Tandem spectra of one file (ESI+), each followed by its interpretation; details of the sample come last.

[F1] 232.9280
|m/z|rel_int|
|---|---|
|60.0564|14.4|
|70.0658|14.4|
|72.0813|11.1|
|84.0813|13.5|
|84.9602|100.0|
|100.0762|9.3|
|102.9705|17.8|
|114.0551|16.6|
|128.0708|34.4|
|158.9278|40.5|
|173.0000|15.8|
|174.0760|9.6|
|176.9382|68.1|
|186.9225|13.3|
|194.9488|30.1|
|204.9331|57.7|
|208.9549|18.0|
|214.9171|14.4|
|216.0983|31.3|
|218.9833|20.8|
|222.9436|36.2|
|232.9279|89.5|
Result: Reads as inorganic or metal-containing ion. (p = 0.80). Eluted at 0.3 min.

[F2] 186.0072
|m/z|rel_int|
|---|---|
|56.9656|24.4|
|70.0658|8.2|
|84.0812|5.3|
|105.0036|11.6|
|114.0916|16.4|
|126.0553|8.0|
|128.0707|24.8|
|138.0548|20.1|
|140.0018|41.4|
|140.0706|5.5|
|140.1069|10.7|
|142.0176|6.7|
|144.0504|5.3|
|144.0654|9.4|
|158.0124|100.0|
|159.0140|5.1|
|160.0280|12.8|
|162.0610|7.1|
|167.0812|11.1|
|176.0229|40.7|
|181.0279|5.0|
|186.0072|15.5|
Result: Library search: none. No confident formula. Losses from the precursor: CO to 158.0124, CH2O2 to 140.0018, C5H7NO3 to 56.9656. Eluted at 0.4 min.

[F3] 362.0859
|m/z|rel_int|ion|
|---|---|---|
|97.0288|10.2|C5H5O2+|
|136.0618|100.0|C5H6N5+|
|334.1419|4.3||
Result: Ion C11H17N5O7P+, likely [M+H]+ of C11H16N5O7P; structure open. (p = 0.98). Eluted at 0.4 min.
Chance of each structure for C11H16N5O7P [M+H]+: COP(=O)(O)OCC1OC(n2cnc3c(N)ncnc32)C(O)C1O (21%); 2'-O-methyladenosine 5'-monophosphate, COC1C(O)C(COP(=O)(O)O)OC1n1cnc2c(N)ncnc21 (4%); none of these (75%)

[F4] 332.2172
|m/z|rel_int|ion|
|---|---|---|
|79.0550|29.7|C6H7+|
|81.0705|66.3|C6H9+|
|93.0704|47.9|C7H9+|
|95.0861|53.9|C7H11+|
|97.0651|41.3|C6H9O+|
|105.0704|74.3|C8H9+|
|107.0858|60.6|C8H11+|
|119.0859|38.5|C9H11+|
|121.1011|30.9|C9H13+|
|133.1013|42.2|C10H13+|
|135.1165|29.9|C10H15+|
|145.1012|38.4|C11H13+|
|147.1168|69.8|C11H15+|
|159.1159|32.7||
|173.1302|40.9||
|187.1490|31.3|C14H19+|
|211.1487|40.3||
|227.8498|30.9||
|273.0392|29.5||
|295.2057|60.7||
|313.2163|100.0||
|314.2173|53.6||
Result: Ion C15H30N3O5+, likely [M+H]+ of C15H29N3O5; structure open. Likely class: Carboxylic acids and derivatives. This scan alone may not settle the call. (p = 0.87). Eluted at 2.8 min.
Chance of each structure for C15H29N3O5 [M+H]+: Ser-Ile-Ile, CCC(C)C(NC(=O)C(NC(=O)C(N)CO)C(C)CC)C(=O)O (13%); Ser-Ile-Leu, CCC(C)C(NC(=O)C(N)CO)C(=O)NC(CC(C)C)C(=O)O (8%); Ser-Leu-Leu, CC(C)CC(NC(=O)C(CC(C)C)NC(=O)C(N)CO)C(=O)O (3%); Ser-Leu-Ile, CCC(C)C(NC(=O)C(CC(C)C)NC(=O)C(N)CO)C(=O)O (3%); none of these (73%)

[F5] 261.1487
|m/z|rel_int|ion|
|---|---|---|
|99.0443|35.8|C5H7O2+|
|101.0603|21.9|C5H9O2+|
|119.0857|18.5|C9H11+|
|133.1013|31.8|C10H13+|
|135.0807|15.6|C9H11O+|
|145.1012|17.7|C11H13+|
|147.0805|20.3|C10H11O+|
|159.0806|24.0|C11H11O+|
|159.1167|28.5|C12H15+|
|161.0959|13.1|C11H13O+|
|163.0753|21.5|C10H11O2+ (C6H10O lost)|
|173.0958|13.5|C12H13O+ (C4H8O2 lost)|
|173.1324|15.6|C13H17+ (C3H4O3 lost)|
|183.1169|18.7|C14H15+ (C2H6O3 lost)|
|187.1484|14.5|C14H19+ (C2H2O3 lost)|
|199.1118|39.7|C14H15O+ (C2H6O2 lost)|
|201.1273|23.0|C14H17O+ (C2H4O2 lost)|
|215.1435|56.4|C15H19O+ (CH2O2 lost)|
|215.1789|48.0||
|225.1274|20.6|C16H17O+ (2 H2O lost)|
|243.1376|100.0|C16H19O2+ (H2O lost)|
|261.1487|86.2|C16H21O3+ precursor|
Result: Ion C16H21O3+, likely [M+H]+ of C16H20O3; structure open. (p = 0.79). Eluted at 4.1 min.
Chance of each structure: CC(O)C=CC1C=CC(=O)C1=CCCCCCC(=O)O as [M+H-H2O]+ (5%); CC=CCC1C=CC(=O)C1=CCC1CCCC(=O)O1 as [M+H]+ (5%); none of these (90%)

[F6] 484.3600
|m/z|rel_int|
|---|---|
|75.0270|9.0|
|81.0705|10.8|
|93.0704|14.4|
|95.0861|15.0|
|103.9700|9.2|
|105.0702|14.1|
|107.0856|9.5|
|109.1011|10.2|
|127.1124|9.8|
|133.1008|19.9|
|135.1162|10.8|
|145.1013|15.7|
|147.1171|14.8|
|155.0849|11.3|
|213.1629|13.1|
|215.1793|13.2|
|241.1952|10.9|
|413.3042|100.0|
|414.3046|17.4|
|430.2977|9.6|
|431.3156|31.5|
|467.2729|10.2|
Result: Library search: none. No confident formula. Low-mass fragments fit 147.1171 C11H15+, 145.1013 C11H13+, 127.1124 C8H15O+, 109.1011 C8H13+, 107.0856 C8H11+, 105.0702 C8H9+, 95.0861 C7H11+, 93.0704 C7H9+. Eluted at 4.5 min.

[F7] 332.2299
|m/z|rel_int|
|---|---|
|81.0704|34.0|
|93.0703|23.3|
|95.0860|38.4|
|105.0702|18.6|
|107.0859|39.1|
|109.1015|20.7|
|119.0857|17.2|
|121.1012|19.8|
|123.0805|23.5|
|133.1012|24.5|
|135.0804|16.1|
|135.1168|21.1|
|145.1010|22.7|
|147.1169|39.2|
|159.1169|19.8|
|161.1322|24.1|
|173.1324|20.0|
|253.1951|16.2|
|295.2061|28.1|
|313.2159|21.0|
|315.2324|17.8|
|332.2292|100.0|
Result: Composition C21H31O3+; not identified further. What was isolated is the M+1 isotope of that ion. (p = 0.95). Eluted at 4.5 min.

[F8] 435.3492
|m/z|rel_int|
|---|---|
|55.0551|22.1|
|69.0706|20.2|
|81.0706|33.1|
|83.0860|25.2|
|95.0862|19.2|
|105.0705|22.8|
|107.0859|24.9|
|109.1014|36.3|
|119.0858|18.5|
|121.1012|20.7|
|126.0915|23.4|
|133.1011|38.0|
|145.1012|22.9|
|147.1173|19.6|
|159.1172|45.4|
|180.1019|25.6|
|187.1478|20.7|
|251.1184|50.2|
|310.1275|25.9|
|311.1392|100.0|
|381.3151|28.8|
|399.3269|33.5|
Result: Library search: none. No confident formula. Low-mass fragments fit 159.1172 C12H15+, 147.1173 C11H15+, 145.1012 C11H13+, 133.1011 C10H13+, 126.0915 C7H12NO+, 121.1012 C9H13+, 119.0858 C9H11+, 109.1014 C8H13+, 107.0859 C8H11+, 105.0705 C8H9+, 83.0860 C6H11+. Eluted at 4.8 min.

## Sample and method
Organism or sample type: Rattus norvegicus
MS platform: Q Exactive
Material: feces
Strain: Sprague Dawley
Extract: methanol-water methanol-water (1:1)
Time: time point 3
Treatment: control diet
Method: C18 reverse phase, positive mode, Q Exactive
Latitude and longitude as deposited: 42.06 N, 87.67 W
Sleep: ad libitum
Study: ONR Primary - Stool and Plasma
